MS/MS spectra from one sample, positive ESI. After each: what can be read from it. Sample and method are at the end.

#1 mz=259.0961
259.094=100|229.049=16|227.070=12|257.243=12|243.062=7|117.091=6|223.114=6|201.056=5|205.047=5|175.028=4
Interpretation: Likely formula C15H14O4 ([M+H]+, ion C15H15O4+). tR 603 s.

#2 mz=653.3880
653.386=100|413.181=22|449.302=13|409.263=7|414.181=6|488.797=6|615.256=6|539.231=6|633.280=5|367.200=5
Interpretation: Ion formula C33H58NaO11+; adduct and structure open. A better scan would help confirm this. tR 605 s.

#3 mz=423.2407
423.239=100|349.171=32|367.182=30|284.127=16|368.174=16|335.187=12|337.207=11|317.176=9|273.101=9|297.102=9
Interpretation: No annotation. tR 576 s.

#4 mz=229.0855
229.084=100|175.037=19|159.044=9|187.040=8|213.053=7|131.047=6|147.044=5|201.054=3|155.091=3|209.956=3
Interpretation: Likely formula C14H12O3 ([M+H]+, ion C14H13O3+). (p = 0.78). tR 555 s.
Peaks:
147.044 C9H7O2+ (loss of C5H6O)
159.044 C10H7O2+ (loss of C4H6O)
175.037 C10H7O3+ (loss of C4H6)
187.040 C11H7O3+ (loss of C3H6)
201.054 C12H9O3+ (loss of C2H4)
213.053 C13H9O3+ (loss of CH4)
229.084 C14H13O3+ precursor
Candidates, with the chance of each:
Marmesin, CC(C)(O)C1Cc2cc3ccc(=O)oc3cc2O1 as [M+H-H2O]+ (0.09)
Aegelinol, CC1(C)Oc2cc3oc(=O)ccc3cc2CC1O as [M+H-H2O]+ (0.05)
CC1(C)Oc2ccc3ccc(=O)oc3c2CC1O as [M+H-H2O]+ (0.03)
angenomalin, C=C(C)C1Cc2c(ccc3ccc(=O)oc23)O1 as [M+H]+ (0.03)
something else (0.80)

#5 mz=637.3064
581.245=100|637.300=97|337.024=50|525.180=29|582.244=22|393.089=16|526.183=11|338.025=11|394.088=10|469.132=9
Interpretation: Best ion formula, uncertain: C23H46N6NaO13+. A better scan would help confirm this. tR 599 s.

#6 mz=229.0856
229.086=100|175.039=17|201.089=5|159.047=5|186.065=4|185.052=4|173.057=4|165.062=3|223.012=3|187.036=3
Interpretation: Ion formula C14H13O3+; adduct and structure open. tR 567 s.

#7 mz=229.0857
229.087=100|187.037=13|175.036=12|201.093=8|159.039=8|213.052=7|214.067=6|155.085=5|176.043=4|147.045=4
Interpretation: Ion formula C14H13O3+; adduct and structure open. tR 591 s.

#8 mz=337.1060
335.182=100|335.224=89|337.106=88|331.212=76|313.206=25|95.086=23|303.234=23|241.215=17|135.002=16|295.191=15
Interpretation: Best ion formula, uncertain: C18H18NaO5+. A better scan would help confirm this. Some main peaks are unassigned, so the spectrum may be mixed. tR 603 s.

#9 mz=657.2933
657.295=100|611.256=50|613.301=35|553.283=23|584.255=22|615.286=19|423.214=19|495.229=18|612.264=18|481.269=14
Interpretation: Mass differences fit CO2 to 613.301. tR 596 s.

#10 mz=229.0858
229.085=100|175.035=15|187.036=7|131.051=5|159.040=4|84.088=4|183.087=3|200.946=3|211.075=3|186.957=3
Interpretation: Ion formula C14H13O3+; adduct and structure open. tR 592 s.

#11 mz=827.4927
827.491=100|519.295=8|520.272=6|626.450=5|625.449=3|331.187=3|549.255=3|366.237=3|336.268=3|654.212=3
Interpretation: Unknown. tR 607 s.

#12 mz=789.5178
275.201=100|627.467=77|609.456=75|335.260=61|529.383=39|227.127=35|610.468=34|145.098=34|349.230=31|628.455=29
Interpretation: Mass differences fit C6H10O5 to 627.467, C6H12O6 to 609.456. tR 576 s.

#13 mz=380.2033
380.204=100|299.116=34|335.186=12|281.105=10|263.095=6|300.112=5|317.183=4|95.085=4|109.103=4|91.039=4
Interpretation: Small ions: 95.085 C7H11+, 91.039 C3H7O3+. tR 564 s.

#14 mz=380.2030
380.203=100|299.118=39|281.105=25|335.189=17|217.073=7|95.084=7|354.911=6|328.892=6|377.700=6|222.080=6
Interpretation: Unassigned. tR 562 s.

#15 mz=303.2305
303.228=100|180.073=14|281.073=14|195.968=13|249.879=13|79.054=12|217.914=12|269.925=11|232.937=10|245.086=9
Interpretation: Ion formula C18H32NaO2+; adduct and structure open. This ion alone may not settle the call. tR 573 s.

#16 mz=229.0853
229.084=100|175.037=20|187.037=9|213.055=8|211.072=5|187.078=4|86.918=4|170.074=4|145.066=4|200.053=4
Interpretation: Likely formula C14H12O3 ([M+H]+, ion C14H13O3+). (p = 0.73). tR 554 s.
Peaks:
145.066 C10H9O+ (loss of C4H4O2)
175.037 C10H7O3+ (loss of C4H6)
187.037 C11H7O3+ (loss of C3H6)
213.055 C13H9O3+ (loss of CH4)
229.084 C14H13O3+ precursor

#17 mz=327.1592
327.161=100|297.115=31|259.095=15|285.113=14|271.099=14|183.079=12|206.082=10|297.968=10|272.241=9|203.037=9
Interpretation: Likely formula C20H22O4 ([M+H]+, ion C20H23O4+). tR 580 s.

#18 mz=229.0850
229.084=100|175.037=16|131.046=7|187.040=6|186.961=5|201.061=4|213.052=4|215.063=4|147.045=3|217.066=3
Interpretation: Ion formula C14H13O3+; adduct and structure open. tR 584 s.

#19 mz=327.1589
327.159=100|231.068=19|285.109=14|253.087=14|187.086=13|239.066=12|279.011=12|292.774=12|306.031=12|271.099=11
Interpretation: Best ion formula, uncertain: C20H23O4+. tR 582 s.

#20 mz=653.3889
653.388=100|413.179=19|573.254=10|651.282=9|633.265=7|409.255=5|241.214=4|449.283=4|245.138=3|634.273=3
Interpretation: Likely formula C33H58O11 ([M+Na]+, ion C33H58NaO11+). A better scan would help confirm this. (p = 0.85). tR 601 s.
Peaks:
241.214 C15H29O2+
245.138 C12H21O5+
449.283 C24H42NaO6+
653.388 C33H58NaO11+ precursor

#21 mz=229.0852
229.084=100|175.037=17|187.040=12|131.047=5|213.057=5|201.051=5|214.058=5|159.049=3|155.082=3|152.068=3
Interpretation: Ion formula C14H13O3+; adduct and structure open. tR 556 s.

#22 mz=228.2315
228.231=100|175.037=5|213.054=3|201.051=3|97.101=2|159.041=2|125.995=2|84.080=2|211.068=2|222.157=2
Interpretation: Best ion formula, uncertain: C14H30NO+. A better scan would help confirm this. tR 570 s.

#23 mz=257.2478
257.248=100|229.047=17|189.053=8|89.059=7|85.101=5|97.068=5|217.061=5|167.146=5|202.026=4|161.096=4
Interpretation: Best ion formula, uncertain: C16H33O2+. tR 604 s.

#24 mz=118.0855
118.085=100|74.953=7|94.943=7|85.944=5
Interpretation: Best ion formula, uncertain: C5H12NO2+. A better scan would help confirm this. tR 580 s.

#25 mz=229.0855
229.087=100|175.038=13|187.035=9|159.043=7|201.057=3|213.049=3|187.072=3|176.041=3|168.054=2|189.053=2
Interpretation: Likely formula C14H12O3 ([M+H]+, ion C14H13O3+). tR 587 s.

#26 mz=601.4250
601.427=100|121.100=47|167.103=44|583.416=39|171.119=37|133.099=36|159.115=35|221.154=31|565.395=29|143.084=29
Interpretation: Best ion formula, uncertain: C40H57O4+. A better scan would help confirm this. tR 567 s.

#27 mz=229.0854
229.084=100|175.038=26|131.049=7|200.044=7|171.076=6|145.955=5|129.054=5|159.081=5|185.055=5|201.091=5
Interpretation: Likely formula C14H12O3 ([M+H]+, ion C14H13O3+). tR 594 s.

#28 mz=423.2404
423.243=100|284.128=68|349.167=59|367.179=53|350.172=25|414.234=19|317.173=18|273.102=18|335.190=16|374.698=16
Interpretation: Mass differences fit C4H8 to 367.179. tR 577 s.

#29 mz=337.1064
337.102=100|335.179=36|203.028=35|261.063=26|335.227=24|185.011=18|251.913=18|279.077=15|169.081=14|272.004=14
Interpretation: Best ion formula, uncertain: C18H18NaO5+. A better scan would help confirm this. Some main peaks are unassigned, so the spectrum may be mixed. tR 600 s.

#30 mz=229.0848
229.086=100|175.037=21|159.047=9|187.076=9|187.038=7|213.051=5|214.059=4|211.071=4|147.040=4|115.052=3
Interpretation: Ion formula C14H13O3+; adduct and structure open. tR 555 s.

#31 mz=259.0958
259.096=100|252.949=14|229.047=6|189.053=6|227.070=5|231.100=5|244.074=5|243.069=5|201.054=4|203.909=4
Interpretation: Likely formula C15H14O4 ([M+H]+, ion C15H15O4+). tR 607 s.

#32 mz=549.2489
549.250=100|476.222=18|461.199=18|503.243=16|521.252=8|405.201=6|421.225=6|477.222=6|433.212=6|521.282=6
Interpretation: Mass differences fit CO to 521.252, CH2O2 to 503.243. tR 605 s.

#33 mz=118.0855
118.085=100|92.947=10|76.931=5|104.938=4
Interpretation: Best ion formula, uncertain: C5H12NO2+. A better scan would help confirm this. tR 581 s.

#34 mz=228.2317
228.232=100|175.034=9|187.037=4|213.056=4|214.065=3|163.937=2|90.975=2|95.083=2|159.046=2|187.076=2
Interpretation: Best ion formula, uncertain: C14H30NO+. A better scan would help confirm this. tR 569 s.

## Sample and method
Source: Citrus sinensis
Mass spectrometer: maXis 4G
Preparation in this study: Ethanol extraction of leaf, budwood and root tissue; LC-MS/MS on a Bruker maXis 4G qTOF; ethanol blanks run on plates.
Extract: ethanol
Material: Leaf
Genotype: rootstock Swingle
Disease rating: 3.5
Setting: orchard grove
Strain: Valencia scion
Project: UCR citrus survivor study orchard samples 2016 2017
